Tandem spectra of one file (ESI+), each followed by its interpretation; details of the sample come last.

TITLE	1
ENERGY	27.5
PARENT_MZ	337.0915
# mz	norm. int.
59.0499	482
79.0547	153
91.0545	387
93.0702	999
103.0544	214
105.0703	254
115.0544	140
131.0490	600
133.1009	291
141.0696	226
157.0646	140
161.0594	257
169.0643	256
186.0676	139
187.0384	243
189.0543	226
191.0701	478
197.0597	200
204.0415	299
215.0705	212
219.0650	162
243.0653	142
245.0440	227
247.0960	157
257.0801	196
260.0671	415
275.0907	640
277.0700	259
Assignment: Best ion formula, uncertain: C16H17O8+.
Annotated peaks: 247.0960 C14H15O4+ loss of C2H2O4; 245.0440 C13H9O5+ loss of C3H8O3; 243.0653 C14H11O4+ loss of C2H6O4; 219.0650 C12H11O4+; 215.0705 C13H11O3+; 204.0415 C11H8O4+•; 197.0597 C13H9O2+; 191.0701 C11H11O3+; 189.0543 C11H9O3+; 187.0384 C11H7O3+; 186.0676 C12H10O2+•; 169.0643 C12H9O+; 161.0594 C10H9O2+; 157.0646 C11H9O+; 141.0696 C11H9+; 133.1009 C10H13+; 131.0490 C9H7O+; 115.0544 C9H7+; 105.0703 C8H9+; 103.0544 C8H7+; 93.0702 C7H9+; 91.0545 C7H7+; 79.0547 C6H7+; 59.0499 C3H7O+

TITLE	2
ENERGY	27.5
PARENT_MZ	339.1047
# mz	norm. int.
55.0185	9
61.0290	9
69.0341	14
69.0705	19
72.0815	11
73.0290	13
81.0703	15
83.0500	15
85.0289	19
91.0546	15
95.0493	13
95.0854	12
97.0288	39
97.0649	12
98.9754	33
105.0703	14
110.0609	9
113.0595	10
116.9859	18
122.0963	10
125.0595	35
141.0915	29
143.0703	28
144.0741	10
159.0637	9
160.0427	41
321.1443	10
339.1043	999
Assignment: By mass alone: 143.0703 C7H11O3+, 141.0915 C8H13O2+, 125.0595 C7H9O2+, 122.0963 C8H12N+, 113.0595 C6H9O2+, 105.0703 C8H9+, 97.0649 C6H9O+, 97.0288 C5H5O2+, 95.0854 C7H11+, 95.0493 C6H7O+, 91.0546 C7H7+, 85.0289 C4H5O2+, 81.0703 C6H9+, 73.0290 C3H5O2+, 69.0705 C5H9+, 69.0341 C4H5O+, 61.0290 C2H5O2+. Possible markers: 91.0546 (benzyl or tropylium). No confident formula. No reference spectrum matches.

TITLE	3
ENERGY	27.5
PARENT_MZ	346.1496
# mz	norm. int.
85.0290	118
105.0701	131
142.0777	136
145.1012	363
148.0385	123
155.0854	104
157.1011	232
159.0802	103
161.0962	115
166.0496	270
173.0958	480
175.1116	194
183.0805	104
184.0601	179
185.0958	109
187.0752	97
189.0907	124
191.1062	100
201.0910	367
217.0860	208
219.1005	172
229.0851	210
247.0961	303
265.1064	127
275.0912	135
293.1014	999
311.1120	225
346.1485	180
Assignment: Best ion formula, uncertain: C15H24NO8+.
Annotated peaks: 346.1485 C15H24NO8+ precursor; 311.1120 C15H19O7+ loss of H2O + NH3; 293.1014 C15H17O6+ loss of 2 H2O + NH3; 275.0912 C15H15O5+ loss of H9NO3; 247.0961 C14H15O4+ loss of CH9NO4; 217.0860 C13H13O3+; 201.0910 C13H13O2+; 191.1062 C12H15O2+; 189.0907 C12H13O2+; 187.0752 C12H11O2+; 185.0958 C13H13O+; 184.0601 C8H10NO4+; 183.0805 C13H11O+; 175.1116 C12H15O+; 173.0958 C12H13O+; 166.0496 C8H8NO3+; 161.0962 C11H13O+; 159.0802 C11H11O+; 157.1011 C12H13+; 155.0854 C12H11+; 145.1012 C11H13+; 142.0777 C11H10+•; 105.0701 C8H9+; 85.0290 C4H5O2+

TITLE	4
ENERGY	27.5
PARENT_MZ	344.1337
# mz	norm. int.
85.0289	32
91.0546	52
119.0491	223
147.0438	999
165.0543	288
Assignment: Tentatively Coumaroyl Hexoside, O=C(C=Cc1ccc(O)cc1)OC1OC(CO)C(O)C(O)C1O or a related isomer (C15H18O8, [M+NH4]+). Class: Cinnamic acids and derivatives.
Chance of each structure for C15H18O8 [M+NH4]+: Coumaroyl Hexoside, O=C(C=Cc1ccc(O)cc1)OC1OC(CO)C(O)C(O)C1O 0.56; O=C(C=Cc1ccccc1O)OC1OC(CO)C(O)C(O)C1O 0.05; O=C(C=Cc1ccc(O)cc1)OCC1OC(O)C(O)C(O)C1O 0.04; O=C(O)C=Cc1ccc(OC2OC(CO)C(O)C(O)C2O)cc1 0.04; something else 0.31
Annotated peaks: 165.0543 C9H9O3+; 147.0438 C9H7O2+; 119.0491 C8H7O+; 91.0546 C7H7+

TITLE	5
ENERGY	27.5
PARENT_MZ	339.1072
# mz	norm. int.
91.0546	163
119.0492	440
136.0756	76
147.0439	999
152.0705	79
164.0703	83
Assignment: Tentatively 4-P-Coumaroylquinic acid, O=C(C=Cc1ccc(O)cc1)OC1C(O)CC(O)(C(=O)O)CC1O or a related isomer (C16H18O8, [M+H]+).
Chance of each structure for C16H18O8 [M+H]+: O=C(C=Cc1ccc(O)cc1)OC1CC(O)(C(=O)O)CC(O)C1O 0.30; 4-P-Coumaroylquinic acid, O=C(C=Cc1ccc(O)cc1)OC1C(O)CC(O)(C(=O)O)CC1O 0.12; something else 0.58
Annotated peaks: 147.0439 C9H7O2+; 119.0492 C8H7O+; 91.0546 C7H7+

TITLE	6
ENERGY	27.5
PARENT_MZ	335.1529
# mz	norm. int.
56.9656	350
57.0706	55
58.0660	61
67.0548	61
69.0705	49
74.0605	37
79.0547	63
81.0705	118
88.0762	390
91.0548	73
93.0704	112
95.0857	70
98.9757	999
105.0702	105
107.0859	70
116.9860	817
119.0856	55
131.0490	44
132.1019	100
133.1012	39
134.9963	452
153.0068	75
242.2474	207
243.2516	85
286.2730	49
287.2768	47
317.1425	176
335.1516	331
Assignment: Losses from the precursor: H2O to 317.1425. By mass alone: 132.1019 C6H14NO2+, 119.0856 C9H11+, 107.0859 C8H11+, 105.0702 C8H9+, 95.0857 C7H11+, 93.0704 C7H9+, 91.0548 C7H7+, 88.0762 C4H10NO+, 81.0705 C6H9+, 79.0547 C6H7+, 67.0548 C5H7+. No confident formula. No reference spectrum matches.

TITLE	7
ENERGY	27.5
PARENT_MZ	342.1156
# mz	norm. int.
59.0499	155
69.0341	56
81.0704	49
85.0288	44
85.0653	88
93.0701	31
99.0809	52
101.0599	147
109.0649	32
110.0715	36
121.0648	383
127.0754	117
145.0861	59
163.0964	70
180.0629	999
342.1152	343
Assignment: Losses from the precursor: C6H10O5 to 180.0629. By mass alone: 145.0861 C7H13O3+, 127.0754 C7H11O2+, 121.0648 C8H9O+, 101.0599 C5H9O2+, 99.0809 C6H11O+, 85.0653 C5H9O+, 69.0341 C4H5O+. Ranked ion formulas (unconfirmed): C13H21NNaO8+ 0.31. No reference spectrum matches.

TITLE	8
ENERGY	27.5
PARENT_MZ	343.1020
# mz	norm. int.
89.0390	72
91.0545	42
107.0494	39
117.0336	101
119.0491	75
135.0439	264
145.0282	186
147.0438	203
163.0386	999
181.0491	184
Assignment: Tentatively Caffeic acid hexoside, O=C(C=Cc1ccc(O)c(O)c1)OC1OC(CO)C(O)C(O)C1O or a related isomer (C15H18O9, [M+H]+). Class: Cinnamic acids and derivatives.
Chance of each structure for C15H18O9 [M+H]+: Caffeic acid hexoside, O=C(C=Cc1ccc(O)c(O)c1)OC1OC(CO)C(O)C(O)C1O 0.58; Caffeic acid 3-glucoside, O=C(O)C=Cc1ccc(O)c(OC2OC(CO)C(O)C(O)C2O)c1 0.04; something else 0.38
Annotated peaks: 181.0491 C9H9O4+; 163.0386 C9H7O3+; 147.0438 C9H7O2+; 145.0282 C9H5O2+; 135.0439 C8H7O2+; 119.0491 C8H7O+; 117.0336 C8H5O+; 91.0545 C7H7+; 89.0390 C7H5+

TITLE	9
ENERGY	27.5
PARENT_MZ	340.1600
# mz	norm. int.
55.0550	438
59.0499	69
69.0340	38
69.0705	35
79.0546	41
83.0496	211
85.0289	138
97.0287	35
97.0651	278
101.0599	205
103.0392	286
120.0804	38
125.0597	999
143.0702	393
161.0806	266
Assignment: By mass alone: 143.0702 C7H11O3+, 125.0597 C7H9O2+, 103.0392 C4H7O3+, 101.0599 C5H9O2+, 97.0651 C6H9O+, 85.0289 C4H5O2+, 83.0496 C5H7O+. No confident formula. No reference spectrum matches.

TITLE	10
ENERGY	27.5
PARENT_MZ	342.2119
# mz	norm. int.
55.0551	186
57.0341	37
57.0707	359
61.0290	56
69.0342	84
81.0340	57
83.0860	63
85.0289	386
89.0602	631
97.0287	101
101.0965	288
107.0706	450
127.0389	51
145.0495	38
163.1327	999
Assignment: [M+NH4]+ of C14H28O8; probably CCCCOCCOCCOC1OC(CO)C(O)C(O)C1O or a near isomer. Class: Organooxygen compounds.
Chance of each structure for C14H28O8 [M+NH4]+: CCCCOCCOCCOC1OC(CO)C(O)C(O)C1O 0.72; something else 0.28
Annotated peaks: 163.1327 C8H19O3+; 127.0389 C6H7O3+; 107.0706 C4H11O3+; 101.0965 C6H13O+; 97.0287 C5H5O2+; 89.0602 C4H9O2+; 85.0289 C4H5O2+; 83.0860 C6H11+; 81.0340 C5H5O+; 69.0342 C4H5O+; 61.0290 C2H5O2+; 57.0707 C4H9+; 55.0551 C4H7+

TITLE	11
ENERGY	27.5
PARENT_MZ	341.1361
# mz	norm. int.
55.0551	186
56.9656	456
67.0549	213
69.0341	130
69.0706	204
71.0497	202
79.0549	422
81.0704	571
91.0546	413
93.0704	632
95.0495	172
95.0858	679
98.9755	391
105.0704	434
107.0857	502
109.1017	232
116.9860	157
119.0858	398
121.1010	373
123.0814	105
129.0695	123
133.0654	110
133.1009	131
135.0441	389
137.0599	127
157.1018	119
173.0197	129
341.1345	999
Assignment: Best ion formula, uncertain: C18H22NaO5+.
Annotated peaks: 341.1345 C18H22NaO5+ precursor; 157.1018 C12H13+; 137.0599 C8H9O2+; 135.0441 C8H7O2+; 133.1009 C10H13+; 133.0654 C9H9O+; 129.0695 C10H9+; 123.0814 C8H11O+; 121.1010 C9H13+; 119.0858 C9H11+; 109.1017 C8H13+; 107.0857 C8H11+; 105.0704 C8H9+; 95.0858 C7H11+; 95.0495 C6H7O+; 93.0704 C7H9+; 91.0546 C7H7+; 81.0704 C6H9+; 79.0549 C6H7+; 71.0497 C4H7O+; 69.0706 C5H9+; 69.0341 C4H5O+; 67.0549 C5H7+; 55.0551 C4H7+

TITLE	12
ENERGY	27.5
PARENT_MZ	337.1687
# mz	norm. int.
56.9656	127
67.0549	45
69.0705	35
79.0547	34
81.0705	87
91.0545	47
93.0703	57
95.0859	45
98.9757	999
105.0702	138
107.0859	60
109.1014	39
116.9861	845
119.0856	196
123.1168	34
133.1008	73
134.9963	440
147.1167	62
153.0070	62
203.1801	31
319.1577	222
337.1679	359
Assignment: Losses from the precursor: H2O to 319.1577. By mass alone: 147.1167 C11H15+, 119.0856 C9H11+, 107.0859 C8H11+, 105.0702 C8H9+, 93.0703 C7H9+, 81.0705 C6H9+. No confident formula. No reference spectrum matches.

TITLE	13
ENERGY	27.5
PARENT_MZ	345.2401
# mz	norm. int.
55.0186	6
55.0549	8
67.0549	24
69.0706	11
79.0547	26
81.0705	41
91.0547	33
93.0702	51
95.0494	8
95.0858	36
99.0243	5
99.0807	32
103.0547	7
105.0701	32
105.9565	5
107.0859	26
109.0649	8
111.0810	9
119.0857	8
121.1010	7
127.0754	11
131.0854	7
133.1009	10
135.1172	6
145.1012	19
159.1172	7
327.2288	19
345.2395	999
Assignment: Ranked ion formulas (unconfirmed): C20H34NaO3+ 0.55. Top candidate: [M+Na]+ of C20H34O3. If C20H34NaO3+: assigned ions: 159.1172 C12H15+, 145.1012 C11H13+, 135.1172 C10H15+, 133.1009 C10H13+, 131.0854 C10H11+, 127.0754 C7H11O2+, 121.1010 C9H13+, 119.0857 C9H11+, 111.0810 C7H11O+, 109.0649 C7H9O+, 107.0859 C8H11+, 105.0701 C8H9+, 103.0547 C8H7+, 99.0807 C6H11O+, 95.0858 C7H11+, 95.0494 C6H7O+, 93.0702 C7H9+, 91.0547 C7H7+, 81.0705 C6H9+, 79.0547 C6H7+, 69.0706 C5H9+, 67.0549 C5H7+, 55.0549 C4H7+, 55.0186 C3H3O+. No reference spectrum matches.

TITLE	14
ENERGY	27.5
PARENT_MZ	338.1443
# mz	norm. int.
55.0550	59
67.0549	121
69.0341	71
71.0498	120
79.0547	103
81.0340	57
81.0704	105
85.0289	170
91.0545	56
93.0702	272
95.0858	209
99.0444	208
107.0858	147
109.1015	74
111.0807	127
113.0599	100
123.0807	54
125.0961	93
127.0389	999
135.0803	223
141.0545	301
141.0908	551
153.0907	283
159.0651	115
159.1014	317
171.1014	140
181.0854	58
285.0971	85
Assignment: Best ion formula, uncertain: C13H24NO9+.
Annotated peaks: 285.0971 C13H17O7+ loss of 2 H2O + NH3; 181.0854 C10H13O3+; 171.1014 C9H15O3+; 159.1014 C8H15O3+; 159.0651 C7H11O4+; 153.0907 C9H13O2+; 141.0908 C8H13O2+; 141.0545 C7H9O3+; 135.0803 C9H11O+; 127.0389 C6H7O3+; 125.0961 C8H13O+; 123.0807 C8H11O+; 113.0599 C6H9O2+; 111.0807 C7H11O+; 109.1015 C8H13+; 107.0858 C8H11+; 99.0444 C5H7O2+; 95.0858 C7H11+; 93.0702 C7H9+; 91.0545 C7H7+; 85.0289 C4H5O2+; 81.0704 C6H9+; 81.0340 C5H5O+; 79.0547 C6H7+; 71.0498 C4H7O+; 69.0341 C4H5O+; 67.0549 C5H7+; 55.0550 C4H7+

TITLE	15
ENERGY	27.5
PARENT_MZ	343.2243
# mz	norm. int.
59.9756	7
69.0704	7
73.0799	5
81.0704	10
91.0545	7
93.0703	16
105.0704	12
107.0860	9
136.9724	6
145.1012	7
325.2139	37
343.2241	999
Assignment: Best ion formula, uncertain: C20H32NaO3+.
Annotated peaks: 343.2241 C20H32NaO3+ precursor; 325.2139 C20H30NaO2+ loss of H2O; 145.1012 C11H13+; 107.0860 C8H11+; 105.0704 C8H9+; 93.0703 C7H9+; 91.0545 C7H7+; 81.0704 C6H9+; 69.0704 C5H9+

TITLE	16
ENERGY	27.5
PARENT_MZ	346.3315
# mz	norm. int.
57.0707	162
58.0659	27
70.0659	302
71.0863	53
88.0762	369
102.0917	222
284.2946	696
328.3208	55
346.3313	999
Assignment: Tentatively 2-[2-(2-hydroxyethoxy)ethyl-tetradecylamino]ethanol, CCCCCCCCCCCCCCN(CCO)CCOCCO or a related isomer (C20H43NO3, [M+H]+).
Chance of each structure for C20H43NO3 [M+H]+: 2-[2-(2-hydroxyethoxy)ethyl-tetradecylamino]ethanol, CCCCCCCCCCCCCCN(CCO)CCOCCO 0.53; something else 0.47
Annotated peaks: 346.3313 C20H44NO3+ precursor; 328.3208 C20H42NO2+ loss of H2O; 284.2946 C18H38NO+ loss of C2H6O2; 102.0917 C5H12NO+; 88.0762 C4H10NO+; 71.0863 C5H11+; 70.0659 C4H8N+; 57.0707 C4H9+

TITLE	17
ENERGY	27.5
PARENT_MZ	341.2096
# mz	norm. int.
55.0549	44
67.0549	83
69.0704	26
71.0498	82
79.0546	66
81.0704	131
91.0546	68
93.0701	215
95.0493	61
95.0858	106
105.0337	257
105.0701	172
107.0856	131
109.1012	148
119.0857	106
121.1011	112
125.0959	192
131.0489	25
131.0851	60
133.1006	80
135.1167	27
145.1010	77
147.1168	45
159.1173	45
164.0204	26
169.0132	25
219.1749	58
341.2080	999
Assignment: By mass alone: 159.1173 C12H15+, 147.1168 C11H15+, 145.1010 C11H13+, 135.1167 C10H15+, 131.0489 C9H7O+, 125.0959 C8H13O+, 121.1011 C9H13+, 119.0857 C9H11+, 109.1012 C8H13+, 107.0856 C8H11+, 105.0701 C8H9+, 95.0858 C7H11+, 95.0493 C6H7O+, 93.0701 C7H9+, 91.0546 C7H7+, 81.0704 C6H9+, 79.0546 C6H7+, 71.0498 C4H7O+, 69.0704 C5H9+, 67.0549 C5H7+, 55.0549 C4H7+. Possible markers: 91.0546 (benzyl or tropylium). Ranked ion formulas (unconfirmed): C20H30NaO3+ 0.26. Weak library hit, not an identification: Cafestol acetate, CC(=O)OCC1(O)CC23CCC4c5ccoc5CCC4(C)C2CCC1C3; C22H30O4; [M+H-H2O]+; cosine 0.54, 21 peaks.

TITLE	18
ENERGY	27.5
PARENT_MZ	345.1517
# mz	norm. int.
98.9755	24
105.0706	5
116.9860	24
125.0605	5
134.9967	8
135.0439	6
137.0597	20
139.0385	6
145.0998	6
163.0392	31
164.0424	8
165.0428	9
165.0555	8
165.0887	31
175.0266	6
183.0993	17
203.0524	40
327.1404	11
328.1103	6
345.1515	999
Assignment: Best ion formula, uncertain: C14H26NaO8+.
Annotated peaks: 345.1515 C14H26NaO8+ precursor; 203.0524 C6H12NaO6+; 183.0993 C8H16NaO3+; 165.0887 C8H14NaO2+; 165.0555 C9H9O3+; 163.0392 C9H7O3+; 139.0385 C7H7O3+; 137.0597 C8H9O2+; 135.0439 C8H7O2+; 125.0605 C7H9O2+; 105.0706 C8H9+

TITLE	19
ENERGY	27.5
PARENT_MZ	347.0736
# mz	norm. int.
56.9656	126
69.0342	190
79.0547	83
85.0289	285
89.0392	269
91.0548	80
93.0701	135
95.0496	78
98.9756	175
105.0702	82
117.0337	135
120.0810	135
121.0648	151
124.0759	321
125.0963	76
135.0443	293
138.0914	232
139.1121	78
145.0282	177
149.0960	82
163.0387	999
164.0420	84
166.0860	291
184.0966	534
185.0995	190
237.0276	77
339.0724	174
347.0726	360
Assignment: By mass alone: 149.0960 C10H13O+, 139.1121 C9H15O+, 138.0914 C8H12NO+, 125.0963 C8H13O+, 124.0759 C7H10NO+, 121.0648 C8H9O+, 120.0810 C8H10N+, 105.0702 C8H9+, 95.0496 C6H7O+, 93.0701 C7H9+, 91.0548 C7H7+, 89.0392 C7H5+, 85.0289 C4H5O2+, 79.0547 C6H7+. No confident formula. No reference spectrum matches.

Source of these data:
Species named by the depositors: Illicium henryi
MS platform: Q Exactive
Dataset: Reference metabolome of Illicium henryi, several tissues, redundant spectra removed
